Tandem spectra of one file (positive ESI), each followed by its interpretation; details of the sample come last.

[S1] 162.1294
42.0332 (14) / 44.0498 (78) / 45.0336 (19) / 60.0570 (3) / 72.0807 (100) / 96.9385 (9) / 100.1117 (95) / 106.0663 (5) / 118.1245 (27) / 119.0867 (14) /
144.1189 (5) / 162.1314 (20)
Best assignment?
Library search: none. Formula: undetermined. Low-mass fragments fit 100.1117 C6H14N+, 72.0807 C4H10N+, 44.0498 C2H6N+.

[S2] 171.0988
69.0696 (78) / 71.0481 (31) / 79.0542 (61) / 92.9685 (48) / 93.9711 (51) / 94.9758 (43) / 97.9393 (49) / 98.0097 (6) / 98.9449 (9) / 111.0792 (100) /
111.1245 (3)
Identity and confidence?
Best ion formula, uncertain: C7H16NaO3+.
Assigned peaks: 111.0792 = C7H11O+ (H5NaO2 lost); 79.0542 = C6H7+ (CH9NaO3 lost); 71.0481 = C4H7O+ (C3H9NaO2 lost); 69.0696 = C5H9+ (C2H7NaO3 lost)
Ranked candidates for C7H16O3 [M+Na]+: 30% Triethyl orthoformate, CCOC(OCC)OCC; 70% other

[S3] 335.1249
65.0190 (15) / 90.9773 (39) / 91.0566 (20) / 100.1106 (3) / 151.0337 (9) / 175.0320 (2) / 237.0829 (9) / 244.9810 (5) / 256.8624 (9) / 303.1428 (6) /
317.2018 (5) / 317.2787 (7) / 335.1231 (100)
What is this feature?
Best ion formula, uncertain: C19H20NaO4+.

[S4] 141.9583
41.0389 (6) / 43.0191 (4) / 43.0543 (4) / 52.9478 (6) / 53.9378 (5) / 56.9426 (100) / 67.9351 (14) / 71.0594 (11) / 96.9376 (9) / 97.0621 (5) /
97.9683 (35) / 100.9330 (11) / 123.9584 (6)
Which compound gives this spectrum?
Likely inorganic or metal-containing ion.

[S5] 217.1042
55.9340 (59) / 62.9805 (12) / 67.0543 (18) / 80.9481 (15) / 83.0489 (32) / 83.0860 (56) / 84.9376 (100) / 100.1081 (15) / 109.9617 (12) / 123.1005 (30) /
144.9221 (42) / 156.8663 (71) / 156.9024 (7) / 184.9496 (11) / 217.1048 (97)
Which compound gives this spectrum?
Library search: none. Formula: undetermined. Low-mass fragments fit 67.0543 C5H7+.

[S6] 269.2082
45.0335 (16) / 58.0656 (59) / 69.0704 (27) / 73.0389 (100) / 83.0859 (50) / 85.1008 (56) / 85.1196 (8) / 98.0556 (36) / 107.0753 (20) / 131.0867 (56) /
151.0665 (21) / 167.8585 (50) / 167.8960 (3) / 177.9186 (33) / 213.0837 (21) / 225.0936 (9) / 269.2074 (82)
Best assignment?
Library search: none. Formula: undetermined. Low-mass fragments fit 85.1008 C6H13+, 69.0704 C5H9+, 58.0656 C3H8N+, 45.0335 C2H5O+.

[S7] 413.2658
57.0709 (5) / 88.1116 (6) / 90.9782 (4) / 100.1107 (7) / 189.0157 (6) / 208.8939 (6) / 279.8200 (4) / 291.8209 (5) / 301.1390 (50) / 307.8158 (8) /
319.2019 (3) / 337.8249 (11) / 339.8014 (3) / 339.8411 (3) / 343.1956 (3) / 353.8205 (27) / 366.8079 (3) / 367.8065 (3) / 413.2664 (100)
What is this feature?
[M+Na]+ of C24H38O4; a weak lead is Diisooctyl phthalate, CC(C)CCCCCOC(=O)c1ccccc1C(=O)OCCCCCC(C)C or something close to it.

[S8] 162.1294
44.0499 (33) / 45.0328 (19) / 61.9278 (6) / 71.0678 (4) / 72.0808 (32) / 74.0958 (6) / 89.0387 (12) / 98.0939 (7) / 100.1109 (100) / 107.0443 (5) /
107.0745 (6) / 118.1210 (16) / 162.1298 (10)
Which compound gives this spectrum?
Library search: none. Formula: undetermined. Low-mass fragments fit 100.1109 C6H14N+, 89.0387 C7H5+, 74.0958 C4H12N+, 72.0808 C4H10N+, 44.0499 C2H6N+.

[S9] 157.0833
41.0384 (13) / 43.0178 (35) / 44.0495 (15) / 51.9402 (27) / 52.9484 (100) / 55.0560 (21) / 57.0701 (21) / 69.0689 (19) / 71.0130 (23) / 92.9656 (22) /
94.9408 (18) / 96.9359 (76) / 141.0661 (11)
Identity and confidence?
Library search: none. Formula: undetermined. Low-mass fragments fit 69.0689 C5H9+, 57.0701 C4H9+.

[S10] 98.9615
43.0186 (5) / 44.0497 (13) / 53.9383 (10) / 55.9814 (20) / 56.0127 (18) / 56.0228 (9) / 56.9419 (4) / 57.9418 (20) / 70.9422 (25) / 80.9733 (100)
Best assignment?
Likely inorganic or metal-containing ion.

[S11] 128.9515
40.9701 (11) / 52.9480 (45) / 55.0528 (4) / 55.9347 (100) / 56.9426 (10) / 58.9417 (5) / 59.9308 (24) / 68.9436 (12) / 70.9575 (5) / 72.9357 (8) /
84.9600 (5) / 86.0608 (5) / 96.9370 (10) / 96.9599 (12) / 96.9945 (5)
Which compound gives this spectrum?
Likely inorganic or metal-containing ion.

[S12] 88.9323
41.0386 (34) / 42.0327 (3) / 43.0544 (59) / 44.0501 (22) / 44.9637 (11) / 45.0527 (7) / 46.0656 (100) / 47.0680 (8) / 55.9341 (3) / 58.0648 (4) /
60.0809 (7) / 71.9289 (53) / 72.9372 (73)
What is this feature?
Reads as iron adduct ion (FeHO2+).

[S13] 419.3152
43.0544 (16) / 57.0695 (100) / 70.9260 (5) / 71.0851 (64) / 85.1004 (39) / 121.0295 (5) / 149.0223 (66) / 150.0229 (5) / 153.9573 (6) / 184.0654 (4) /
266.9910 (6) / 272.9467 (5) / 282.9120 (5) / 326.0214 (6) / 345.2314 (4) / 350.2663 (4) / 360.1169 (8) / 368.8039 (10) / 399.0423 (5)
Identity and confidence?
[M+H]+ of C26H42O4; a weak lead is Diisononyl phthalate, CC(C)CCCCCCOC(=O)c1ccccc1C(=O)OCCCCCCC(C)C or something close to it.
Assigned peaks: 149.0223 = C8H5O3+; 85.1004 = C6H13+; 71.0851 = C5H11+; 57.0695 = C4H9+; 43.0544 = C3H7+
Ranked candidates for C26H42O4 [M+H]+: 68% Diisononyl phthalate, CC(C)CCCCCCOC(=O)c1ccccc1C(=O)OCCCCCCC(C)C; 8% Bis(3,5,5-trimethylhexyl) phthalate, CC(CCOC(=O)c1ccccc1C(=O)OCCC(C)CC(C)(C)C)CC(C)(C)C; 24% other

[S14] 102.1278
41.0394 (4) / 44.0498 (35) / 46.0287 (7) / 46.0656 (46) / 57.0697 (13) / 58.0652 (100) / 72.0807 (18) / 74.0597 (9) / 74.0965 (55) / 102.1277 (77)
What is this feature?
Likely Triethylamine, CCN(CC)CC (C6H15N, [M+H]+).
Assigned peaks: 102.1277 = C6H16N+ precursor; 74.0965 = C4H12N+ (C2H4 lost); 72.0807 = C4H10N+ (C2H6 lost); 58.0652 = C3H8N+ (C3H8 lost); 57.0697 = C4H9+ (C2H7N lost); 46.0656 = C2H8N+ (C4H8 lost); 44.0498 = C2H6N+ (C4H10 lost)
Ranked candidates for C6H15N [M+H]+: 80% Triethylamine, CCN(CC)CC; 20% other

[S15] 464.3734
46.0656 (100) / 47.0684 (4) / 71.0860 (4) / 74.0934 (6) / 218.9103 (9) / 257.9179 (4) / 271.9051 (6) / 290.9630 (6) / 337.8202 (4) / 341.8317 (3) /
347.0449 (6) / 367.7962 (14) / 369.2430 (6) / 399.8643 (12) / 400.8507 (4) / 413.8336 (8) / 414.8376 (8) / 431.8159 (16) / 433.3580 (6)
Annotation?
Best ion formula, uncertain: C28H50NO4+.
Assigned peaks: 46.0656 = C2H8N+

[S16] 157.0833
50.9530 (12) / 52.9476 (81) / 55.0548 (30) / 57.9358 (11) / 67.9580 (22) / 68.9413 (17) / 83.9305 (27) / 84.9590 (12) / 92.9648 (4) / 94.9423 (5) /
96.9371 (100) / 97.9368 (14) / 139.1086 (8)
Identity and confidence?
Likely inorganic or metal-containing ion.

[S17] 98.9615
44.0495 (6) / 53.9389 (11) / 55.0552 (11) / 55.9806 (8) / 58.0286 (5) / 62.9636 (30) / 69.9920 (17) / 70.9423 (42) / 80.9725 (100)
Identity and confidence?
Likely inorganic or metal-containing ion.

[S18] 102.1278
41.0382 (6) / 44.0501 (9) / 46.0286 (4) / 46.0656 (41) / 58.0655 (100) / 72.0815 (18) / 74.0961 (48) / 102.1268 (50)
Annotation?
Likely Triethylamine, CCN(CC)CC (C6H15N, [M+H]+).
Assigned peaks: 102.1268 = C6H16N+ precursor; 74.0961 = C4H12N+ (C2H4 lost); 72.0815 = C4H10N+ (C2H6 lost); 58.0655 = C3H8N+ (C3H8 lost); 46.0656 = C2H8N+ (C4H8 lost); 44.0501 = C2H6N+ (C4H10 lost); 41.0382 = C3H5+ (C3H11N lost)
Ranked candidates for C6H15N [M+H]+: 80% Triethylamine, CCN(CC)CC; 20% other

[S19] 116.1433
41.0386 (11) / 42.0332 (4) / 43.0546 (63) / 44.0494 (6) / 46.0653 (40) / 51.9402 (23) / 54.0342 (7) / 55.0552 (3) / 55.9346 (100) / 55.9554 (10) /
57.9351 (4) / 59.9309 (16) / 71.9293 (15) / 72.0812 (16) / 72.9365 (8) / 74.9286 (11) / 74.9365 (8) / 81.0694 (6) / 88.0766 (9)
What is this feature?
Ion C7H18N+, likely [M+H]+ of C7H17N; structure open. Some main peaks are unassigned, so the spectrum may be mixed.

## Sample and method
Sample origin: Homo sapiens
Acquired on: 6545 Q-TOF LC/MS
Project: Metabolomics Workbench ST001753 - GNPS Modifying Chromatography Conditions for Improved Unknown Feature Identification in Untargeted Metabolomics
Keywords: GNPS
Repository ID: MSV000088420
